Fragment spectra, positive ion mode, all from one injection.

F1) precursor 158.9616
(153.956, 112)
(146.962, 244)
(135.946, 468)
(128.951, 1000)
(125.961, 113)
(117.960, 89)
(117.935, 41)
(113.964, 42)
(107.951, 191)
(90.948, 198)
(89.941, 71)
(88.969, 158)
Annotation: Reads as inorganic or metal-containing ion. Elutes at 245 s.

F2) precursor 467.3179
(467.316, 1000) <precursor>
(449.305, 167) <C30H41O3+>
(275.163, 231)
(251.180, 188) <C19H23+>
(247.169, 236) <C16H23O2+>
(229.159, 167) <C16H21O+>
(225.164, 160) <C17H21+>
(161.133, 126) <C12H17+>
(133.101, 143) <C10H13+>
(123.117, 114) <C9H15+>
(121.101, 217) <C9H13+>
(109.102, 139) <C8H13+>
(107.086, 252) <C8H11+>
(95.086, 160) <C7H11+>
Annotation: Best ion formula, uncertain: C30H43O4+. Elutes at 246 s.

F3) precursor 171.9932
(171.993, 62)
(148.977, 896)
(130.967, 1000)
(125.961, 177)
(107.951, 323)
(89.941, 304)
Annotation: Reads as inorganic or metal-containing ion. Elutes at 248 s.

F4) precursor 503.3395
(503.339, 1000) <precursor>
(457.333, 344) <C29H45O4+>
(249.148, 669)
(219.175, 276) <C15H23O+>
(203.143, 531) <C14H19O+>
(187.149, 317) <C14H19+>
(175.149, 351) <C13H19+>
(161.132, 490) <C12H17+>
(159.117, 285) <C12H15+>
(145.101, 312) <C11H13+>
(133.101, 288) <C10H13+>
(119.086, 432) <C9H11+>
(107.086, 285) <C8H11+>
(95.086, 288) <C7H11+>
Annotation: Likely formula C30H46O6 ([M+H]+, ion C30H47O6+). Elutes at 249 s.

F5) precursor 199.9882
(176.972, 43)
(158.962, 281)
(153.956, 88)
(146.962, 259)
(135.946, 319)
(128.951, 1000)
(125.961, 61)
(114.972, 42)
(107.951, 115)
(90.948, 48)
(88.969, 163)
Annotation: Reads as inorganic or metal-containing ion. Elutes at 250 s.

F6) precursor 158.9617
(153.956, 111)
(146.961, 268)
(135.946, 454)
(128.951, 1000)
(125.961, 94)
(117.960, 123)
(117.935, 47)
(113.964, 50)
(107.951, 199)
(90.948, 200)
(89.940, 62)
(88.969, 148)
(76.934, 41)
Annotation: Reads as inorganic or metal-containing ion. Elutes at 250 s.

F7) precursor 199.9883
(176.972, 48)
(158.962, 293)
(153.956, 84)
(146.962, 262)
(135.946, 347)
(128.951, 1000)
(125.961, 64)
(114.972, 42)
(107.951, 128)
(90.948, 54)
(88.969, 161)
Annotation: Reads as inorganic or metal-containing ion. Elutes at 255 s.

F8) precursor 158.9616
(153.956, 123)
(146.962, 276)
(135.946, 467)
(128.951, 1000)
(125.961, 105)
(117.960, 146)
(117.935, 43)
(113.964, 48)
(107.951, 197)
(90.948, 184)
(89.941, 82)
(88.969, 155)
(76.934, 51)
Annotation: Reads as inorganic or metal-containing ion. Elutes at 256 s.

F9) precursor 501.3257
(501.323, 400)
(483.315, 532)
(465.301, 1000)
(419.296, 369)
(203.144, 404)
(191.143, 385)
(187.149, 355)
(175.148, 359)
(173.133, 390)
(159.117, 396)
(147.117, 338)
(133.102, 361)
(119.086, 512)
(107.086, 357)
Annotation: Small ions: 173.133 C13H17+, 159.117 C12H15+, 147.117 C11H15+, 133.102 C10H13+, 119.086 C9H11+, 107.086 C8H11+. Elutes at 257 s.

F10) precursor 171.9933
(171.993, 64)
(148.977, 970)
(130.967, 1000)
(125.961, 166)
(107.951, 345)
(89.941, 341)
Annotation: Reads as inorganic or metal-containing ion. Elutes at 259 s.

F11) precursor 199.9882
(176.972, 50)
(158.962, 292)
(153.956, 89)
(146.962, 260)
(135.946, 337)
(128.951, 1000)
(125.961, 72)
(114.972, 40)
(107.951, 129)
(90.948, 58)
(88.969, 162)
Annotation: Reads as inorganic or metal-containing ion. Elutes at 261 s.

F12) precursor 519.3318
(501.321, 52) <C30H45O6+>
(483.310, 60) <C30H43O5+>
(473.327, 1000) <C29H45O5+>
(465.302, 60) <C30H41O4+>
(455.316, 102) <C29H43O4+>
(437.307, 56) <C29H41O3+>
(221.154, 52) <C14H21O2+>
(203.143, 148) <C14H19O+>
(175.148, 100) <C13H19+>
(173.133, 46) <C13H17+>
(119.086, 43) <C9H11+>
(95.086, 45) <C7H11+>
Annotation: Tentatively CC1(C)CCC2(C(=O)O)CCC3(C)C(=CCC4C5(C)CC(O)C(O)C(C)(C(=O)O)C5CCC43C)C2C1O or a related isomer (C30H46O7, [M+H]+). Elutes at 263 s.

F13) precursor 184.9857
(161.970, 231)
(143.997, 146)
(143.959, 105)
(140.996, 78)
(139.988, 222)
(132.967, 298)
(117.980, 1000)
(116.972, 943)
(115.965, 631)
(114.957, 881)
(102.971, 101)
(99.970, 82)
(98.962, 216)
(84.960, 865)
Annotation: Reads as inorganic or metal-containing ion. Elutes at 264 s.

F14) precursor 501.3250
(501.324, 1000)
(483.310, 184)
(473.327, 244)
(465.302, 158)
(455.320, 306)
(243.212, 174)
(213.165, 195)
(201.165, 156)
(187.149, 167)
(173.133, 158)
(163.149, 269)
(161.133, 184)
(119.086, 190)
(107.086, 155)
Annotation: Mass differences fit CH2O2 to 455.320. Small ions: 173.133 C13H17+, 163.149 C12H19+, 161.133 C12H17+, 119.086 C9H11+, 107.086 C8H11+. Elutes at 264 s.

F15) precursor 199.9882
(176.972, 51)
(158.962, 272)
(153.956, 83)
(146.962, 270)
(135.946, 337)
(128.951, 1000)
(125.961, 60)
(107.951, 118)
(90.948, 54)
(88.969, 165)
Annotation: Reads as inorganic or metal-containing ion. Elutes at 267 s.

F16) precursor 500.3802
(483.352, 65)
(350.281, 40)
(233.175, 149) <C12H25O4+>
(175.133, 458) <C9H19O3+>
(117.091, 1000) <C6H13O2+>
(115.076, 115) <C6H11O2+>
(101.097, 64) <C6H13O+>
Annotation: Tentatively PPG (8), CC(O)COC(C)COC(C)COC(C)COC(C)COC(C)COC(C)COC(C)CO (C24H50O9, [M+NH4]+). Elutes at 270 s.
Possible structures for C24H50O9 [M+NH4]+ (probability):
  0.65 PPG (8), CC(O)COC(C)COC(C)COC(C)COC(C)COC(C)COC(C)COC(C)CO
  0.05 OCCCOCCCOCCCOCCCOCCCOCCCOCCCOCCCO
  0.04 CC(O)COC(C)COC(C)COC(C)COCC(C)OCC(C)OCC(C)OCC(C)O
  0.26 not listed

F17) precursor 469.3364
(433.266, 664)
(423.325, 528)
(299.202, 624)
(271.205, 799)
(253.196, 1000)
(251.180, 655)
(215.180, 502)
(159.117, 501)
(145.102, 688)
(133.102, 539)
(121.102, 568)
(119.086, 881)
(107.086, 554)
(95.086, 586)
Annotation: Small ions: 159.117 C12H15+, 145.102 C11H13+, 133.102 C10H13+, 121.102 C9H13+, 119.086 C9H11+, 107.086 C8H11+, 95.086 C7H11+. Elutes at 271 s.

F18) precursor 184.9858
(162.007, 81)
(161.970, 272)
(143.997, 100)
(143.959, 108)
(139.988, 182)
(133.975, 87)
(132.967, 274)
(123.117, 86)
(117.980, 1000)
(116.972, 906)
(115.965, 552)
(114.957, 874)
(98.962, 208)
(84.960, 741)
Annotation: Reads as inorganic or metal-containing ion. Elutes at 271 s.

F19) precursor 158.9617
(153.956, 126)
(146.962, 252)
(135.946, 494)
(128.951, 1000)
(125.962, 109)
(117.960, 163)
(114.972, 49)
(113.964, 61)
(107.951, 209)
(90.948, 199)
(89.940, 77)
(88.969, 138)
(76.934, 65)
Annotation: Reads as inorganic or metal-containing ion. Elutes at 271 s.

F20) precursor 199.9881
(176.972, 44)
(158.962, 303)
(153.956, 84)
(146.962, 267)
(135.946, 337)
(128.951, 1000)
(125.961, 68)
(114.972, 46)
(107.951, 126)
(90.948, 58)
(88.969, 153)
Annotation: Reads as inorganic or metal-containing ion. Elutes at 272 s.

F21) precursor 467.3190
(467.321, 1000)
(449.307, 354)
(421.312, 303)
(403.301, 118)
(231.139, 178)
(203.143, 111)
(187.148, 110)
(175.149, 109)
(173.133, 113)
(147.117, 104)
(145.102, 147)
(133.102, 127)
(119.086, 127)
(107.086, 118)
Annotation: Small ions: 173.133 C13H17+, 147.117 C11H15+, 145.102 C11H13+, 133.102 C10H13+, 119.086 C9H11+, 107.086 C8H11+. Elutes at 273 s.

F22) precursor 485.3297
(485.330, 1000) <precursor>
(449.308, 314) <C30H41O3+>
(439.322, 790) <C29H43O3+>
(421.311, 705) <C29H41O2+>
(201.164, 411) <C15H21+>
(189.163, 303)
(187.148, 480) <C14H19+>
(173.133, 346) <C13H17+>
(159.117, 367) <C12H15+>
(145.101, 321) <C11H13+>
(133.101, 374) <C10H13+>
(119.086, 369) <C9H11+>
(107.086, 392) <C8H11+>
(95.086, 555) <C7H11+>
Annotation: Likely formula C30H44O5 ([M+H]+, ion C30H45O5+). Class: Prenol lipids. Elutes at 275 s.

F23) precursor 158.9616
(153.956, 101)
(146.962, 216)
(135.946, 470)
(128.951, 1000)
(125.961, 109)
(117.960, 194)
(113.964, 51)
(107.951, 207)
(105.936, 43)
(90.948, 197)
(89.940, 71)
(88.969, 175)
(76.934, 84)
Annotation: Reads as inorganic or metal-containing ion. Elutes at 276 s.

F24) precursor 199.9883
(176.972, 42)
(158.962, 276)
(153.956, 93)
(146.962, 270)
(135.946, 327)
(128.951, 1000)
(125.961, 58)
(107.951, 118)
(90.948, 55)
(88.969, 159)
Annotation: Reads as inorganic or metal-containing ion. Elutes at 278 s.

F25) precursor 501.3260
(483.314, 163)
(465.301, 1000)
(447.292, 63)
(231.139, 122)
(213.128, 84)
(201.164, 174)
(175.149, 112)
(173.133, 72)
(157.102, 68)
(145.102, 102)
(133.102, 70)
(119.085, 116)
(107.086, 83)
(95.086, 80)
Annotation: Small ions: 173.133 C13H17+, 157.102 C12H13+, 145.102 C11H13+, 133.102 C10H13+, 119.085 C9H11+, 107.086 C8H11+, 95.086 C7H11+. Elutes at 281 s.

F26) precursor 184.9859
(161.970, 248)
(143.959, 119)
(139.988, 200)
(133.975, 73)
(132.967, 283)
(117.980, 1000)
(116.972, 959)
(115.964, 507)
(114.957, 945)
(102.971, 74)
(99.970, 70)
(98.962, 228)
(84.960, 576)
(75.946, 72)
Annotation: Reads as inorganic or metal-containing ion. Elutes at 282 s.

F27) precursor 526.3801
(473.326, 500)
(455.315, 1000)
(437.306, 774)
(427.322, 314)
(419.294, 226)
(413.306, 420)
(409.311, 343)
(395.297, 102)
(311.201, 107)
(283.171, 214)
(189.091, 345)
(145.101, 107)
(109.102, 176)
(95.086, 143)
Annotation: Small ions: 145.101 C11H13+, 109.102 C8H13+, 95.086 C7H11+. Elutes at 286 s.

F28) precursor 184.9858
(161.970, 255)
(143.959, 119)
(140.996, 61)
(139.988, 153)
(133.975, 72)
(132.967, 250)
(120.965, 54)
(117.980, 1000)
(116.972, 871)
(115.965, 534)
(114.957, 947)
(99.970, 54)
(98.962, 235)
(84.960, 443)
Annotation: Reads as inorganic or metal-containing ion. Elutes at 288 s.

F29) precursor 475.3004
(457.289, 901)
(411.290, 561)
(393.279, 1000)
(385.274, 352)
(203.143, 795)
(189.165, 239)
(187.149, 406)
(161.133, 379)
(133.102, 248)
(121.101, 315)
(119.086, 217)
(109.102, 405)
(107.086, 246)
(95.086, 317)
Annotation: Small ions: 161.133 C12H17+, 133.102 C10H13+, 121.101 C9H13+, 119.086 C9H11+, 109.102 C8H13+, 107.086 C8H11+, 95.086 C7H11+. Elutes at 290 s.

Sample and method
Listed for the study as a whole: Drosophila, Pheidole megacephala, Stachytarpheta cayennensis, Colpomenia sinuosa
Acquired on: Q Exactive
Latitude and longitude as deposited: 21.63 N, 158.04 W
Extract: methanol-water (7:3)
Method: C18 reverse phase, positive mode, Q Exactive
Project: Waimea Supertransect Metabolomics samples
